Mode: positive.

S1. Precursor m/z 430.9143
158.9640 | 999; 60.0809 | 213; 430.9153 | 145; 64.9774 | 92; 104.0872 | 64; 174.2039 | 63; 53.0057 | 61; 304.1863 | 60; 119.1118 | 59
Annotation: Likely inorganic or metal-containing ion. A better scan would help confirm this. The spectrum may be mixed. Observed at 1297 s. Collision energy 21.

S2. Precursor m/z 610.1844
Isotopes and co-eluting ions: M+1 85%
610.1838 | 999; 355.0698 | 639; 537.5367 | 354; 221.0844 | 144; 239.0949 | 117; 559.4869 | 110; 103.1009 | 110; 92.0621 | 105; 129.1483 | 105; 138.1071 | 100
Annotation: Likely siloxane background ion. A better scan would help confirm this. Observed at 1292 s. Collision energy 21.

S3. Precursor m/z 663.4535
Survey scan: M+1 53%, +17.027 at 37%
663.4537 | 999 <C42H64O4P+ (precursor)>; 551.3282 | 636 <C34H48O4P+ (loss of C8H16)>; 495.2660 | 608 <C30H40O4P+ (loss of C12H24)>; 607.3911 | 536 <C38H56O4P+ (loss of C4H8)>; 439.2042 | 74 <C26H32O4P+>
Annotation: Likely Tris(2,4-di-tert-butylphenyl)phosphate, CC(C)(C)c1ccc(OP(=O)(Oc2ccc(C(C)(C)C)cc2C(C)(C)C)Oc2ccc(C(C)(C)C)cc2C(C)(C)C)c(C(C)(C)C)c1 (C42H63O4P, [M+H]+). Likely class: Organic phosphoric acids and derivatives. Observed at 1293 s. Collision energy 21.
Structure candidates for C42H63O4P [M+H]+, most likely first: 0.81 Tris(2,4-di-tert-butylphenyl)phosphate, CC(C)(C)c1ccc(OP(=O)(Oc2ccc(C(C)(C)C)cc2C(C)(C)C)Oc2ccc(C(C)(C)C)cc2C(C)(C)C)c(C(C)(C)C)c1; 0.19 none of these

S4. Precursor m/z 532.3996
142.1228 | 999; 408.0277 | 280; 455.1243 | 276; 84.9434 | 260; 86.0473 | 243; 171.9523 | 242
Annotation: Best ion formula, uncertain: C32H54NO5+. Much of the strong signal is not assigned to this ion. The spectrum may be mixed. Observed at 1293 s. Collision energy 21.

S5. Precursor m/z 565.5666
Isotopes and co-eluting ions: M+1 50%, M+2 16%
565.5662 | 999 <C36H73N2O2+ (precursor)>; 282.2796 | 296 <C18H36NO+>; 310.3101 | 296 <C20H40NO+>; 327.3372 | 253 <C20H43N2O+>; 299.3065 | 205 <C18H39N2O+>; 309.3259 | 174 <C20H41N2+>; 281.2954 | 143 <C18H37N2+>; 72.9306 | 37; 65.9213 | 37; 61.0314 | 35; 293.8754 | 33; 67.9586 | 33; 291.3213 | 33; 272.0036 | 32
Annotation: [M+H]+ of C36H72N2O2; probably N-[2-(hexadecanoylamino)ethyl]octadecanamide, CCCCCCCCCCCCCCCCCC(=O)NCCNC(=O)CCCCCCCCCCCCCCC or a near isomer. Observed at 1298 s. Collision energy 21.
Structure candidates for C36H72N2O2 [M+H]+, most likely first: 0.72 N-[2-(hexadecanoylamino)ethyl]octadecanamide, CCCCCCCCCCCCCCCCCC(=O)NCCNC(=O)CCCCCCCCCCCCCCC; 0.28 none of these

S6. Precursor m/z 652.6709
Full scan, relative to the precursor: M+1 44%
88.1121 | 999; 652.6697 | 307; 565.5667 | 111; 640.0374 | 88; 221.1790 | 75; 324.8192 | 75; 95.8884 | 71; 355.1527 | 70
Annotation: Formula candidates: C41H86N3O2+ 0.10. Observed at 1299 s. Collision energy 21.

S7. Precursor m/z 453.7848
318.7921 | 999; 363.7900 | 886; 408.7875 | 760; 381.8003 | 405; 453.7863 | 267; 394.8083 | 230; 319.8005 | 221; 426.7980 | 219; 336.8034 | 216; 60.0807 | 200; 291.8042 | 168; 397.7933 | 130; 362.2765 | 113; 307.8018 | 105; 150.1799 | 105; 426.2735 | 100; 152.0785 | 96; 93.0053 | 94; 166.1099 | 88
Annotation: Likely inorganic or metal-containing ion. The spectrum may be mixed. Observed at 1293 s. Collision energy 21.

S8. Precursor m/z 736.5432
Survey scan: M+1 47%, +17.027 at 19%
736.5427 | 999 <C51H71NNaO+ (precursor)>; 607.3886 | 172; 663.4532 | 139 <C47H60NaO+ (loss of C4H11N)>; 551.3279 | 114 <C39H44NaO+ (loss of C12H27N)>; 202.0897 | 50; 152.0139 | 33; 536.4739 | 33; 102.1274 | 32 <C6H16N+>; 524.2156 | 31
Annotation: Best ion formula, uncertain: C51H71NNaO+. A better scan would help confirm this. Observed at 1294 s. Collision energy 21.

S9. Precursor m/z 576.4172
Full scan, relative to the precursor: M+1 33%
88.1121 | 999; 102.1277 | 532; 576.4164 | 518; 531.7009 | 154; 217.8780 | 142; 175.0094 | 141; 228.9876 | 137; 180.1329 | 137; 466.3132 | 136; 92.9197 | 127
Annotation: No confident match or formula. Observed at 1298 s. Collision energy 21.

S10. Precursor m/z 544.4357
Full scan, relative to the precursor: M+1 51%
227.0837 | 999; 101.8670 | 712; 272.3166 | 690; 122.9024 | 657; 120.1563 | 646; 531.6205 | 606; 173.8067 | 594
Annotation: Best ion formula, uncertain: C34H58NO4+. A better scan would help confirm this. Observed at 1294 s. Collision energy 21.

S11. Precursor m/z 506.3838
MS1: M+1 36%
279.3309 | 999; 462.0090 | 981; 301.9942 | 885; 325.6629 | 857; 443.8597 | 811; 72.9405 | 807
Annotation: The ion is C30H52NO5+. A better scan would help confirm this. Much of the strong signal is not assigned to this ion. Observed at 1293 s. Collision energy 21.

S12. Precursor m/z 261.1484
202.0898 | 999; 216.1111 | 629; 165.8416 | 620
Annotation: Best ion formula, uncertain: C16H21O3+. A better scan would help confirm this. Observed at 1298 s. Collision energy 21.

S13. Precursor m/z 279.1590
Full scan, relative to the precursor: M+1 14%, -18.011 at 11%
149.0233 | 999 <C8H5O3+ (loss of C8H18O)>; 167.0339 | 412 <C8H7O4+ (loss of C8H16)>; 71.0855 | 78 <C5H11+>; 279.1585 | 58 <C16H23O4+ (precursor)>; 57.0699 | 57 <C4H9+>
Annotation: Tentatively MEHP, CCCCC(CC)COC(=O)c1ccccc1C(=O)O (C16H22O4, [M+H]+). Likely class: Benzene and substituted derivatives. Observed at 1300 s. Collision energy 21.
Structure candidates for C16H22O4 [M+H]+, most likely first: 0.67 MEHP, CCCCC(CC)COC(=O)c1ccccc1C(=O)O; 0.04 Octyl hydrogen phthalate, CCCCCCCCOC(=O)c1ccccc1C(=O)O; 0.29 none of these

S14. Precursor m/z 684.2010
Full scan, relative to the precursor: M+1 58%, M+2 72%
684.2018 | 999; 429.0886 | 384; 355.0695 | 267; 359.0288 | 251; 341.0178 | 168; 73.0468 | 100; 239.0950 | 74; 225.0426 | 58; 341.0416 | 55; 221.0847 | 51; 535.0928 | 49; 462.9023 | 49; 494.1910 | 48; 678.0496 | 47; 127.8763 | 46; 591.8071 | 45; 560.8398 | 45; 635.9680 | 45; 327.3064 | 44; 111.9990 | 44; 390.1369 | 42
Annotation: Likely siloxane background ion. Observed at 1297 s. Collision energy 21.

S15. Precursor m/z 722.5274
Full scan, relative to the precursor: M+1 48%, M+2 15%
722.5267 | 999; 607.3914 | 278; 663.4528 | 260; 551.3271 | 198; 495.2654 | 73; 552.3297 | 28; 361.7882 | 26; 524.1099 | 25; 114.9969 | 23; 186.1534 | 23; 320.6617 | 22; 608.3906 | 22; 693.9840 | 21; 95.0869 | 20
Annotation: Formula candidates: C45H73NO4P+ 0.24. Mass differences fit C3H9N to 663.4528. Observed at 1299 s. Collision energy 21.

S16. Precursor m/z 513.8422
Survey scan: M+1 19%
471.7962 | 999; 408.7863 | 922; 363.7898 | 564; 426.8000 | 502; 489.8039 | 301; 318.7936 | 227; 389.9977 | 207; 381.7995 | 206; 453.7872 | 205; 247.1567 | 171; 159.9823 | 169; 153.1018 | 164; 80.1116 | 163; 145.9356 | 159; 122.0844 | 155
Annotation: Likely inorganic or metal-containing ion. Observed at 1298 s. Collision energy 21.

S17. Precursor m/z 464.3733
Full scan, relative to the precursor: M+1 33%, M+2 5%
74.0964 | 999 <C4H12N+>; 464.3739 | 102 <C28H50NO4+ (precursor)>
Annotation: Best ion formula, uncertain: C28H50NO4+. Observed at 1295 s. Collision energy 21.

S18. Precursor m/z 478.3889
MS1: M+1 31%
88.1121 | 999 <C5H14N+>; 478.3885 | 76 <C29H52NO4+ (precursor)>; 71.0857 | 62 <C5H11+>
Annotation: Best ion formula, uncertain: C29H52NO4+. Observed at 1298 s. Collision energy 21.

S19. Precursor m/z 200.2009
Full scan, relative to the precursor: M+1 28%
200.2008 | 999 <C12H26NO+ (precursor)>; 140.1433 | 341 <C9H18N+ (loss of C3H8O)>
Annotation: Likely formula C12H25NO ([M+H]+, ion C12H26NO+). Observed at 1299 s. Collision energy 21.

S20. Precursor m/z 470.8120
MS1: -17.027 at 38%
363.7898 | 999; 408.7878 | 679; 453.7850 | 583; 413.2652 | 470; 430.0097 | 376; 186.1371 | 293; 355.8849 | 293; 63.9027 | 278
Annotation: Likely inorganic or metal-containing ion. Observed at 1296 s. Collision energy 21.

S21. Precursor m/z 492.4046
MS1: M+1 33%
102.1277 | 999 <C6H16N+>; 492.4044 | 87 <C30H54NO4+ (precursor)>; 85.1012 | 51 <C6H13+>
Annotation: Tentatively CCCCCCNC(=O)CCC(C)C1CCC2C3C(O)CC4CC(O)CCC4(C)C3CC(O)C12C (C30H53NO4, [M+H]+). Observed at 1300 s. Collision energy 21.
Structure candidates for C30H53NO4 [M+H]+, most likely first: 0.51 CCCCCCNC(=O)CCC(C)C1CCC2C3C(O)CC4CC(O)CCC4(C)C3CC(O)C12C; 0.04 CCCCCCNC(=O)CCC(C)C1CCC2C3C(O)C(O)C4CC(O)CCC4(C)C3CCC12C (in silico); 0.45 none of these

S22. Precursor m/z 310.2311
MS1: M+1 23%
310.2313 | 999 <C17H32N3S+ (precursor)>; 207.1856 | 426 <C13H23N2+ (loss of C4H9NS)>; 125.1073 | 230 <C7H13N2+ (loss of C10H19NS)>; 90.9767 | 29
Annotation: Best ion formula, uncertain: C17H32N3S+. Observed at 1296 s. Collision energy 21.
Structure candidates for C17H31N3S [M+H]+, most likely first: 0.46 N,N'-dicyclohexylthiomorpholine-4-carboximidamide, C1CCC(N=C(NC2CCCCC2)N2CCSCC2)CC1; 0.54 none of these

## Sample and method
Organism: Homo sapiens; human cytomegalovirus
Acquired on: Thermo Orbitrap Exploris 240
Study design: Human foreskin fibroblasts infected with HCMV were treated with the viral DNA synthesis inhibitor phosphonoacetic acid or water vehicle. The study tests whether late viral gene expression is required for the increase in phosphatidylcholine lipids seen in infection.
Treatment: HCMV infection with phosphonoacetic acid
Method: positive mode, reversed phase C18
Material: cultured primary fibroblast cells
Time: 72 hours post infection
Dose: 100 ug/mL
Strain: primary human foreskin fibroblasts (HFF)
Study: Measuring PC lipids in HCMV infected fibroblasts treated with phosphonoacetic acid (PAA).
